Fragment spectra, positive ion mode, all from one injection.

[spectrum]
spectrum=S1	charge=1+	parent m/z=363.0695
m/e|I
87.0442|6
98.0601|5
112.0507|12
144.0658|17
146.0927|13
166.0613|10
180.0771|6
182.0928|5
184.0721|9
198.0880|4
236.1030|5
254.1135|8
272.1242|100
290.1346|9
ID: Fragments with one fitting formula: 146.0927 C5H12N3O2+, 144.0658 C6H10NO3+, 112.0507 C4H6N3O+, 98.0601 C5H8NO+, 87.0442 C4H7O2+. tR 0.3 min.

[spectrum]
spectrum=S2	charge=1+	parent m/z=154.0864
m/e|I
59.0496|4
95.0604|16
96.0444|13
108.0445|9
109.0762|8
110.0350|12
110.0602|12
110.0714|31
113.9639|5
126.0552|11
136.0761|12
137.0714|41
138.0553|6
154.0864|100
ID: Tentative composition C8H12NO2+. tR 0.3 min.

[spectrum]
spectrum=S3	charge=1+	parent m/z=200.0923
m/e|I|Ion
58.0656|22|C3H8N+ (loss of C6H6O4)
70.0655|40|C4H8N+ (loss of C5H6O4)
86.0601|51|C4H8NO+ (loss of C5H6O3)
87.0441|21|C4H7O2+ (loss of C5H7NO2)
100.0758|26|C5H10NO+ (loss of C4H4O3)
112.0758|53|C6H10NO+ (loss of C3H4O3)
124.0760|22|C7H10NO+ (loss of C2H4O3)
126.0552|59|C6H8NO2+ (loss of C3H6O2)
136.0873|44|
142.0866|69|C7H12NO2+ (loss of C2H2O2)
154.0976|25|
182.0928|100|
182.1180|46|
200.0924|89|C9H14NO4+ (precursor)
ID: Tentative composition C9H14NO4+. The call may need more than this one scan. Confidence 0.63. tR 0.3 min.

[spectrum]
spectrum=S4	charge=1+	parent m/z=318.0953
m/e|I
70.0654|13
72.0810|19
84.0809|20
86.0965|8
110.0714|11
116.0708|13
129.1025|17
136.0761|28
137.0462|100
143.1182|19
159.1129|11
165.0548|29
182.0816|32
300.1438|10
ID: Fragments with one fitting formula: 159.1129 C7H15N2O2+, 143.1182 C7H15N2O+, 137.0462 C5H5N4O+, 136.0761 C8H10NO+, 129.1025 C6H13N2O+, 116.0708 C5H10NO2+, 110.0714 C5H8N3+, 86.0965 C5H12N+, 84.0809 C5H10N+, 72.0810 C4H10N+, 70.0654 C4H8N+. Possible markers: 136.0761 (tyrosine immonium), 84.0809 (lysine or pipecolate immonium). tR 0.3 min.

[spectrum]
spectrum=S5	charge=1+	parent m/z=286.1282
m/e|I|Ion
70.0654|44|C4H8N+
86.0965|10|C5H12N+
101.0598|22|C5H9O2+ (loss of C8H11NO4)
116.0708|36|C5H10NO2+ (loss of C8H10O4)
122.0602|12|C7H8NO+ (loss of C6H12O5)
143.0817|15|
168.0656|12|C8H10NO3+ (loss of C5H10O3)
171.0765|10|
175.1192|18|
199.1082|17|
222.1125|12|C12H16NO3+ (loss of CH2O2 + H2O)
238.1074|24|C12H16NO4+ (loss of CH4O2)
268.1176|25|C13H18NO5+ (loss of H2O)
286.1278|100|C13H20NO6+ (precursor)
ID: Tentative composition C13H20NO6+. This scan alone may not settle the call. Confidence 0.80. tR 0.3 min.
Chance of each structure for C13H19NO6 [M+H]+: 37% 5-hydroxymethyl-2-furoylcarnitine, C[N+](C)(C)CC(CC(=O)[O-])OC(=O)c1ccc(CO)o1; 5% C=C(C(=C)C(=O)OC(CC(=O)[O-])C[N+](C)(C)C)C(=O)O; 58% not listed

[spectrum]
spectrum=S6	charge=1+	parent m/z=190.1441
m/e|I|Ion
55.0547|8|C4H7+ (loss of C5H13NO3)
72.0810|18|C4H10N+ (loss of C5H10O3)
84.0445|32|C4H6NO+ (loss of C5H14O2)
86.0965|34|C5H12N+ (loss of C4H8O3)
87.0441|11|C4H7O2+ (loss of C5H13NO)
100.0757|8|C5H10NO+ (loss of C4H10O2)
101.0598|21|C5H9O2+ (loss of C4H11NO)
102.0550|18|C4H8NO2+ (loss of C5H12O)
130.0502|100|
144.1021|11|C7H14NO2+ (loss of C2H6O)
148.0606|16|
154.1227|16|C9H16NO+ (loss of 2 H2O)
172.1333|16|C9H18NO2+ (loss of H2O)
190.1441|72|C9H20NO3+ (precursor)
ID: Likely formula C9H19NO3 ([M+H]+, ion C9H20NO3+). Confidence 0.90. tR 0.4 min.
Chance of each structure for C9H19NO3 [M+H]+: 8% CC(O)C(C)NCCCCC(=O)O (in silico); 7% 5-(4-hydroxybutylamino)pentanoic acid, O=C(O)CCCCNCCCCO; 85% not listed

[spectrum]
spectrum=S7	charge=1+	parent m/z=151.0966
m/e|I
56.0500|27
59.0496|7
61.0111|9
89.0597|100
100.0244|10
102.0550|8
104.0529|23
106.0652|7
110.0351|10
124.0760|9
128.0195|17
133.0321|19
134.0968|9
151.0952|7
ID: Composition C6H15O4+; not identified further. This scan alone may not settle the call. tR 0.4 min.

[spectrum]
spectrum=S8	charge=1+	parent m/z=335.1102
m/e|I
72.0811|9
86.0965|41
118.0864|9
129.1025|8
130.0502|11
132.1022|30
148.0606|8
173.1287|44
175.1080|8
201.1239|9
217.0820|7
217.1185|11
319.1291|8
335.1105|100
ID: Fragments with one fitting formula: 173.1287 C8H17N2O2+, 148.0606 C5H10NO4+, 132.1022 C6H14NO2+, 130.0502 C5H8NO3+, 129.1025 C6H13N2O+, 118.0864 C5H12NO2+, 86.0965 C5H12N+, 72.0811 C4H10N+. Possible markers: 86.0965 (leucine or isoleucine immonium). tR 0.4 min.

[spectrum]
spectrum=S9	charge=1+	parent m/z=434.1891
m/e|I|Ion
70.0654|15|C4H8N+
72.0810|46|C4H10N+
84.0808|10|C5H10N+
86.0965|31|C5H12N+
112.0396|8|C5H6NO2+
127.0869|22|C6H11N2O+
132.1022|22|C6H14NO2+
169.0973|55|C8H13N2O2+
201.0697|25|
235.0575|7|
257.1974|7|C12H25N4O2+ (loss of C5H7NO2S2)
323.1573|17|C12H27N4O2S2+ (loss of C5H5NO2)
337.1181|7|
434.1898|100|C17H32N5O4S2+ (precursor)
ID: Likely formula C17H31N5O4S2 ([M+H]+, ion C17H32N5O4S2+). This scan alone may not settle the call. Confidence 0.81. tR 0.4 min.

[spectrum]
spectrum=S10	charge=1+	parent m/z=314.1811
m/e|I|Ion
59.0496|9|C3H7O+
81.0336|6|C5H5O+
85.0285|26|C4H5O2+
87.0441|10|C4H7O2+
97.0285|5|C5H5O2+
101.0598|49|C5H9O2+
109.0285|6|C6H5O2+
111.0442|6|C6H7O2+
113.0598|11|C6H9O2+
143.0705|100|C7H11O3+ (loss of C5H17NO5)
144.0738|8|
161.0808|23|C7H13O4+ (loss of C5H15NO4)
167.0703|8|C9H11O3+ (loss of C3H17NO5)
185.0812|15|C9H13O4+ (loss of C3H15NO4)
ID: Likely formula C12H24O8 ([M+NH4]+, ion C12H28NO8+). Confidence 0.81. tR 0.4 min.

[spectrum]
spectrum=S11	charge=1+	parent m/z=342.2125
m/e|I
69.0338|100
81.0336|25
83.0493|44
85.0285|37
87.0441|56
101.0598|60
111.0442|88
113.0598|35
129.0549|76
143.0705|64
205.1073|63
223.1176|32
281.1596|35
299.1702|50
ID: Formula candidates: C14H32NO8+ (score 0.84, explains 94%). Assuming C14H32NO8+: main product ions: 299.1702 C12H27O8+, 281.1596 C12H25O7+, 223.1176 C9H19O6+, 143.0705 C7H11O3+, 129.0549 C6H9O3+, 113.0598 C6H9O2+, 111.0442 C6H7O2+, 101.0598 C5H9O2+, 87.0441 C4H7O2+, 85.0285 C4H5O2+, 83.0493 C5H7O+, 81.0336 C5H5O+, 69.0338 C4H5O+. tR 0.4 min.

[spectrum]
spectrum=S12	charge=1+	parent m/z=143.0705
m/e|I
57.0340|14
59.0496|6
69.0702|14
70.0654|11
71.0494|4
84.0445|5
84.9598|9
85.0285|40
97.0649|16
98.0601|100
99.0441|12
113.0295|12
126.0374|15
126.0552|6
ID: Precursor loses CH2O2 to 97.0649, C2H2O3 to 69.0702. Fragments with one fitting formula: 99.0441 C5H7O2+, 98.0601 C5H8NO+, 97.0649 C6H9O+, 85.0285 C4H5O2+, 84.0445 C4H6NO+, 70.0654 C4H8N+, 69.0702 C5H9+, 59.0496 C3H7O+, 57.0340 C3H5O+. tR 0.4 min.

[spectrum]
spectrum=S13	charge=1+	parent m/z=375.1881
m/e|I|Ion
72.0811|22|C4H10N+
84.0445|22|C4H6NO+
84.0809|17|C5H10N+
86.0965|100|C5H12N+
102.0550|13|C4H8NO2+
118.0865|13|C5H12NO2+
129.1025|14|C6H13N2O+
130.0503|14|C5H8NO3+
134.0451|31|C4H8NO4+
147.0767|15|C5H11N2O3+
196.1449|14|C10H18N3O+ (loss of C5H9NO6)
197.1289|25|C10H17N2O2+ (loss of C5H10N2O5)
200.1399|22|C9H18N3O2+ (loss of C6H9NO5)
215.1392|21|C10H19N2O3+ (loss of C5H8N2O4)
ID: Tentatively Leu-Asp-Gln, CC(C)CC(N)C(=O)NC(CC(=O)O)C(=O)NC(CCC(N)=O)C(=O)O or a related isomer (C15H26N4O7, [M+H]+). Confidence 0.52. tR 0.5 min.

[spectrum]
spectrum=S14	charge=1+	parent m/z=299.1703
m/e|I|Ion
59.0496|20|C3H7O+
61.0289|11|C2H5O2+
69.0338|100|C4H5O+
81.0337|17|C5H5O+
83.0493|37|C5H7O+
85.0285|22|C4H5O2+
87.0441|32|C4H7O2+
101.0598|33|C5H9O2+ (loss of C7H18O6)
111.0442|55|C6H7O2+ (loss of C6H20O6)
113.0598|19|C6H9O2+ (loss of C6H18O6)
129.0549|44|C6H9O3+ (loss of C6H18O5)
143.0706|24|C7H11O3+ (loss of C5H16O5)
147.0654|12|C6H11O4+ (loss of C6H16O4)
205.1074|18|C9H17O5+ (loss of C3H10O3)
ID: Tentative composition C12H27O8+. Confidence 0.78. tR 0.5 min.

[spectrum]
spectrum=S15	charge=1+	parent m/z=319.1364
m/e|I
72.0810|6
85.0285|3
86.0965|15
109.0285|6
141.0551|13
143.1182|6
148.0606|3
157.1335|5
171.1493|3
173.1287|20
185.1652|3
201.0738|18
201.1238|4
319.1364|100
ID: Fragments with one fitting formula: 173.1287 C8H17N2O2+, 171.1493 C9H19N2O+, 157.1335 C8H17N2O+, 148.0606 C5H10NO4+, 143.1182 C7H15N2O+, 141.0551 C7H9O3+, 109.0285 C6H5O2+, 86.0965 C5H12N+, 85.0285 C4H5O2+, 72.0810 C4H10N+. Possible markers: 86.0965 (leucine or isoleucine immonium). tR 0.5 min.

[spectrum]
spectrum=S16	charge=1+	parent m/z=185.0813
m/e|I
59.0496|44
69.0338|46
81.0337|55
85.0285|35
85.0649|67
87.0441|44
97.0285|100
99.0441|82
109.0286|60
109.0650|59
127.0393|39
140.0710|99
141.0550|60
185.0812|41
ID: Fragments with one fitting formula: 141.0550 C7H9O3+, 140.0710 C7H10NO2+, 127.0393 C6H7O3+, 109.0650 C7H9O+, 109.0286 C6H5O2+, 99.0441 C5H7O2+, 97.0285 C5H5O2+, 87.0441 C4H7O2+, 85.0649 C5H9O+, 85.0285 C4H5O2+, 81.0337 C5H5O+, 69.0338 C4H5O+, 59.0496 C3H7O+. tR 0.5 min.

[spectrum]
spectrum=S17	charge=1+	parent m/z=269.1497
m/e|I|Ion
55.0547|8|C4H7+
69.0451|20|C3H5N2+
70.0655|2|C4H8N+ (loss of C9H13NO4)
83.0493|2|C5H7O+ (loss of C8H14N2O3)
101.0598|14|C5H9O2+ (loss of C8H12N2O2)
110.0715|2|
152.0708|3|C8H10NO2+ (loss of C5H11NO2)
168.0657|2|C8H10NO3+ (loss of C5H11NO)
169.0973|25|C8H13N2O2+ (loss of C5H8O2)
170.1004|2|
251.1386|2|C13H19N2O3+ (loss of H2O)
252.0867|1|
252.1231|5|C13H18NO4+ (loss of NH3)
269.1496|100|C13H21N2O4+ (precursor)
ID: Likely formula C13H20N2O4 ([M+H]+, ion C13H21N2O4+). This scan alone may not settle the call. Confidence 0.74. tR 0.5 min.

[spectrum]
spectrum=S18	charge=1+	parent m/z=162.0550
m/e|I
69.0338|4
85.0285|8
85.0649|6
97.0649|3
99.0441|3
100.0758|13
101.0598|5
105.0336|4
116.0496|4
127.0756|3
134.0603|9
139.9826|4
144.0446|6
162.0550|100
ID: Composition C9H8NO2+; not identified further. tR 0.5 min.

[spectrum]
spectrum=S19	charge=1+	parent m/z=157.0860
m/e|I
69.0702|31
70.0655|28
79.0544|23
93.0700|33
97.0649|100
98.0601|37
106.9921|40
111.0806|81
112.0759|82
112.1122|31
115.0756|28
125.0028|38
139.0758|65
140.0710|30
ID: Precursor loses H2O to 139.0758, CH2O2 to 111.0806, C2H4O2 to 97.0649, CH2O2 + H2O to 93.0700. Fragments with one fitting formula: 139.0758 C8H11O2+, 115.0756 C6H11O2+, 112.0759 C6H10NO+, 111.0806 C7H11O+, 98.0601 C5H8NO+, 97.0649 C6H9O+, 93.0700 C7H9+, 79.0544 C6H7+, 69.0702 C5H9+. tR 0.5 min.

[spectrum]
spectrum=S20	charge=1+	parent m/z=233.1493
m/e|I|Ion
56.0500|8|C3H6N+ (loss of C7H15NO4)
58.0656|3|
74.0603|100|C3H8NO+ (loss of C7H13NO3)
86.0965|33|C5H12N+ (loss of C5H9NO4)
100.0757|6|C5H10NO+ (loss of C5H11NO3)
101.0598|4|
101.0710|6|C4H9N2O+ (loss of C6H12O3)
127.0504|4|C5H7N2O2+ (loss of C5H14O2)
132.1022|35|C6H14NO2+ (loss of C4H7NO2)
187.1445|26|C9H19N2O2+ (loss of CH2O2)
193.9305|6|
215.1390|5|C10H19N2O3+ (loss of H2O)
216.1230|4|C10H18NO4+ (loss of NH3)
233.1495|13|C10H21N2O4+ (precursor)
ID: Likely formula C10H20N2O4 ([M+H]+, ion C10H21N2O4+). Class: Carboxylic acids and derivatives. Confidence 0.96. tR 0.5 min.
Chance of each structure for C10H20N2O4 [M+H]+: 30% Threonylleucine, CC(C)CC(NC(=O)C(N)C(C)O)C(=O)O; 10% Thr-Ile, CCC(C)C(NC(=O)C(N)C(C)O)C(=O)O; 60% not listed

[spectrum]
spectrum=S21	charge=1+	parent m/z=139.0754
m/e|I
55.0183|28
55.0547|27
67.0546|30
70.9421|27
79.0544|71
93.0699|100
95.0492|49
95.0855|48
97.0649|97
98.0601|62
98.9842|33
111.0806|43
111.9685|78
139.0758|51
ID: Precursor loses C2H2O to 97.0649, CO2 to 95.0855, CH2O2 to 93.0699, C2H4O2 to 79.0544. Fragments with one fitting formula: 111.0806 C7H11O+, 98.0601 C5H8NO+, 97.0649 C6H9O+, 95.0855 C7H11+, 95.0492 C6H7O+, 93.0699 C7H9+, 79.0544 C6H7+, 67.0546 C5H7+, 55.0547 C4H7+, 55.0183 C3H3O+. tR 0.5 min.

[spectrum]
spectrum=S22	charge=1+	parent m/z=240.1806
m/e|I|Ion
55.0547|20|C4H7+ (loss of C6H19NO5)
70.0654|11|
89.0597|62|C4H9O2+ (loss of C6H17NO3)
95.0492|10|C6H7O+ (loss of C4H19NO4)
101.0598|37|C5H9O2+ (loss of C5H17NO3)
122.0602|31|
133.0862|32|
140.0710|31|
142.0502|11|
163.0866|26|
181.0974|11|
195.1232|100|C8H19O5+ (loss of C2H7N)
196.1264|11|
222.1128|39|
ID: Tentative composition C10H26NO5+. Confidence 0.60. tR 0.6 min.
Chance of each structure for C10H22O5 [M+NH4]+: 11% 3,6,9,12-Tetraoxatetradecan-1-ol, CCOCCOCCOCCOCCO; 89% not listed

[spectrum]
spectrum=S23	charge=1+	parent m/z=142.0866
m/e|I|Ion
56.9427|12|
69.0702|9|C5H9+ (loss of C2H3NO2)
72.9374|24|
85.0285|11|C4H5O2+ (loss of C3H7N)
86.0965|20|C5H12N+ (loss of C2O2)
90.9477|10|
97.0649|25|C6H9O+ (loss of CH3NO)
100.0757|100|C5H10NO+ (loss of C2H2O)
101.0791|6|
113.9639|68|
114.1153|5|
125.0600|9|C7H9O2+ (loss of NH3)
131.9745|10|
142.0865|16|C7H12NO2+ (precursor)
ID: Likely formula C7H11NO2 ([M+H]+, ion C7H12NO2+). Confidence 0.74. tR 0.6 min.

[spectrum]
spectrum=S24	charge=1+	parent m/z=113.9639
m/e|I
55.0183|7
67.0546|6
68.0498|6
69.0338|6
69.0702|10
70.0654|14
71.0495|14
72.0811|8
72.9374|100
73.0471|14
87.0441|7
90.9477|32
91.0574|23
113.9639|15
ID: Probably not a sample metabolite as such: iron adduct ion, FeC2H4NO+. Confidence 0.97. tR 0.6 min.

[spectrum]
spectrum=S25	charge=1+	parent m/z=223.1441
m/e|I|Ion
55.0547|23|C4H7+ (loss of C8H12N2O2)
83.0493|8|C5H7O+ (loss of C7H12N2O)
87.0441|9|C4H7O2+ (loss of C8H12N2)
101.0598|47|C5H9O2+ (loss of C7H10N2)
107.0492|13|C7H7O+ (loss of C5H12N2O)
118.0864|7|C5H12NO2+ (loss of C7H7N)
123.0919|51|C7H11N2+ (loss of C5H8O2)
125.0712|13|C6H9N2O+ (loss of C6H10O)
138.0665|6|
162.0549|55|
178.0866|19|C10H12NO2+ (loss of C2H7N)
206.0926|14|
206.1178|8|C12H16NO2+ (loss of NH3)
223.1441|100|C12H19N2O2+ (precursor)
ID: Tentative composition C12H19N2O2+. Confidence 0.77. tR 0.6 min.

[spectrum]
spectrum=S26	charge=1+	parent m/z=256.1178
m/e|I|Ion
55.0547|14|C4H7+
70.0654|23|C4H8N+ (loss of C8H10O5)
81.0336|15|C5H5O+ (loss of C7H13NO4)
89.0597|16|C4H9O2+ (loss of C8H9NO3)
101.0598|29|C5H9O2+ (loss of C7H9NO3)
126.0552|21|C6H8NO2+ (loss of C6H10O3)
138.0553|15|C7H8NO2+ (loss of C5H10O3)
140.1074|26|C8H14NO+ (loss of C4H4O4)
167.0857|33|
170.0814|16|C8H12NO3+ (loss of C4H6O2)
210.1131|24|C11H16NO3+ (loss of CH2O2)
238.1074|14|C12H16NO4+ (loss of H2O)
238.1188|13|
256.1179|100|C12H18NO5+ (precursor)
ID: Likely formula C12H17NO5 ([M+H]+, ion C12H18NO5+). Confidence 0.77. tR 0.6 min.

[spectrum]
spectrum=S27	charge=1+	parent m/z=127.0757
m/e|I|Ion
57.0340|13|C3H5O+ (loss of C4H6O)
71.0494|13|C4H7O+ (loss of C3H4O)
79.0544|18|C6H7+ (loss of CH4O2)
81.0336|20|C5H5O+ (loss of C2H6O)
81.0700|73|C6H9+ (loss of CH2O2)
82.0653|12|
83.0493|18|C5H7O+ (loss of C2H4O)
85.0285|100|C4H5O2+ (loss of C3H6)
85.0649|17|C5H9O+ (loss of C2H2O)
96.0444|11|
109.0286|10|
109.0650|16|C7H9O+ (loss of H2O)
111.0442|16|C6H7O2+ (loss of CH4)
127.0756|40|C7H11O2+ (precursor)
ID: Likely formula C7H10O2 ([M+H]+, ion C7H11O2+). Confidence 0.77. tR 0.6 min.
Chance of each structure for C7H10O2 [M+H]+: 4% 2-oxohept-3-enal, CCCC=CC(=O)C=O; 4% 5-propylfuran-3-one, CCCC1=CC(=O)CO1; 4% 2-propylbut-2-enedial, CCCC(C=O)=CC=O; 4% 4-oxohept-2-enal, CCCC(=O)C=CC=O; 84% not listed

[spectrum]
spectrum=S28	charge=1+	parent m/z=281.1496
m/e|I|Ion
55.0547|10|C4H7+
72.0811|67|C4H10N+
101.0598|14|C5H9O2+ (loss of C9H12N2O2)
118.0864|11|C5H12NO2+ (loss of C9H9NO2)
119.0494|4|C8H7O+ (loss of C6H14N2O3)
120.0811|9|C8H10N+ (loss of C6H11NO4)
136.0761|100|C8H10NO+ (loss of C6H11NO3)
137.0794|12|
165.0548|6|C9H9O3+ (loss of C5H12N2O)
181.0976|4|C9H13N2O2+ (loss of C5H8O2)
182.0817|12|C9H12NO3+ (loss of C5H9NO)
263.1388|4|C14H19N2O3+ (loss of H2O)
264.1228|5|C14H18NO4+ (loss of NH3)
281.1496|47|C14H21N2O4+ (precursor)
ID: Tentatively Val-Tyr, CC(C)C(N)C(=O)NC(Cc1ccc(O)cc1)C(=O)O or a related isomer (C14H20N2O4, [M+H]+). Class: Carboxylic acids and derivatives. Confidence 0.67. tR 0.6 min.
Chance of each structure for C14H20N2O4 [M+H]+: 22% Val-Tyr, CC(C)C(N)C(=O)NC(Cc1ccc(O)cc1)C(=O)O; 5% Tyrosyl-Valine, CC(C)C(NC(=O)C(N)Cc1ccc(O)cc1)C(=O)O; 73% not listed

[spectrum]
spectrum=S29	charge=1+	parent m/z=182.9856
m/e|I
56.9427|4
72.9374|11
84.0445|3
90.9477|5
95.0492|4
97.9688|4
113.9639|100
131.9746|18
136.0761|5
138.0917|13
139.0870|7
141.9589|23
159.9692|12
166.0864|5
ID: Reads as inorganic or metal-containing ion. Confidence 0.80. tR 0.6 min.

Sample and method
Species: Homo sapiens
Mass spectrometer: Q Exactive
Study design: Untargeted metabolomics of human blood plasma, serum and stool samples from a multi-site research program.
Dataset: U19 BEAM-Wake Forest Metabolomic Samples
Tags: Serum, Plasma, Fecal
